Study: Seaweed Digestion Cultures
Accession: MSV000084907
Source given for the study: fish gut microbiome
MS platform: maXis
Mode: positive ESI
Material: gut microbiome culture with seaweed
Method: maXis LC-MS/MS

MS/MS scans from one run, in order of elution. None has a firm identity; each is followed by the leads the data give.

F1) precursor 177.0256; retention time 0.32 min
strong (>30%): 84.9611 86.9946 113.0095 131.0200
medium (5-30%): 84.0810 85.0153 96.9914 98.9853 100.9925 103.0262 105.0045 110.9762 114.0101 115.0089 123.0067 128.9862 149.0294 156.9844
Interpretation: Mass differences fit CH2O2 to 131.0200, CH2O2 + H2O to 113.0095, C2H2O3 to 103.0262.

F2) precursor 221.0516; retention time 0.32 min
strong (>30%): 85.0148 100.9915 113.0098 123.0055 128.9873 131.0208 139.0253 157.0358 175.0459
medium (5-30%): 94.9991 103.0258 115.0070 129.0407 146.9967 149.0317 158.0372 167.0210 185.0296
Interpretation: Mass differences fit CH2O2 to 175.0459, 3 H2O to 167.0210, CH2O2 + H2O to 157.0358.

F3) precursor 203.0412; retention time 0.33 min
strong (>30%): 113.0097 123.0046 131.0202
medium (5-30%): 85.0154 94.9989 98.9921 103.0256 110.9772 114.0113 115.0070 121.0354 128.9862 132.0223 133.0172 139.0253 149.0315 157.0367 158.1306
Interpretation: Mass differences fit CH2O2 to 157.0367, CH2O2 + H2O to 139.0253. Tentative formulas, best first: C5H7N4O5+ 0.69. If right, neutral C5H6N4O5, [M+H]+. Under C5H7N4O5+: fragments: 157.0367 C4H5N4O3+, 139.0253 C4H3N4O2+, 94.9989 CH3O5+.

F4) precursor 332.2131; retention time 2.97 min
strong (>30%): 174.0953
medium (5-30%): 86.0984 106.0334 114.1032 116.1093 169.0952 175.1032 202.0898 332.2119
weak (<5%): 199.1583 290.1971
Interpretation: Small ions: 116.1093 C6H14NO+, 86.0984 C5H12N+.

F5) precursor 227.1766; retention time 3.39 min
strong (>30%): 100.1134 [C6H14N+] 141.1155 154.1234 [C9H16NO+ (loss of C3H7NO)] 182.1544 [C11H20NO+ (loss of CH3NO)] 199.1810 [C11H23N2O+ (loss of CO)]
medium (5-30%): 82.0663 [C5H8N+] 83.0868 [C6H11+] 111.0441 [C6H7O2+] 126.0919 [C7H12NO+] 140.1075 [C8H14NO+ (loss of C4H9NO)] 143.1167 155.1276 166.1609 [C11H20N+ (loss of CH3NO2)] 183.1597 200.1863 209.1645 [C12H21N2O+ (loss of H2O)] 210.1514 [C12H20NO2+ (loss of NH3)] 225.1602
Interpretation: [M+H]+ of C12H22N2O2; best candidate, uncertain: 1,8-diazacyclotetradecane-2,7-dione, O=C1CCCCC(=O)NCCCCCCN1.
Candidates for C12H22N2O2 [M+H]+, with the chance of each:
1,8-diazacyclotetradecane-2,7-dione, O=C1CCCCC(=O)NCCCCCCN1 (0.58)
something else (0.42)

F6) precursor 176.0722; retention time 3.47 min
strong (>30%): 130.0659 [C9H8N+ (loss of CH2O2)]
medium (5-30%): 103.0542 [C8H7+ (loss of C2H3NO2)] 131.0705
weak (<5%): 91.0561 [C7H7+ (loss of C3H3NO2)]
Interpretation: Best ion formula, uncertain: C10H10NO2+. A better scan would help confirm this.
Candidates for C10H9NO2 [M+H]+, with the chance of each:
Indole-3-acetic acid, O=C(O)Cc1c[nH]c2ccccc12 (0.45)
something else (0.55)

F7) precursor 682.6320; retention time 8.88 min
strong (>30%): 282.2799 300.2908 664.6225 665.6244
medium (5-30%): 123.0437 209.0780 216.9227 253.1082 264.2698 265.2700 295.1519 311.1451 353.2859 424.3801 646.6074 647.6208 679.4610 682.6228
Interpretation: Likely the lipid Cer 42:1;O4 (C42H83NO5, [M+H]+).

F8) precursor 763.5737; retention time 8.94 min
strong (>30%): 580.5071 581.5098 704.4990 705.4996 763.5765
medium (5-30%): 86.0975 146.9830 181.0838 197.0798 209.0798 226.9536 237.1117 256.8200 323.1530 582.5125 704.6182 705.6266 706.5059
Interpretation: Small ions: 86.0975 C5H12N+. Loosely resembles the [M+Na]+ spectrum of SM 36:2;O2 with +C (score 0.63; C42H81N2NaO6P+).

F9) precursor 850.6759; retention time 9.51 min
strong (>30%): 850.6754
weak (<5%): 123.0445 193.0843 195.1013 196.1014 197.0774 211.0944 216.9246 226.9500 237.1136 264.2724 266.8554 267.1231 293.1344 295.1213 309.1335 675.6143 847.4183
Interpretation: Ion formula C48H93NNaO9+; adduct and structure open. Another ion of the same compound would help confirm this.
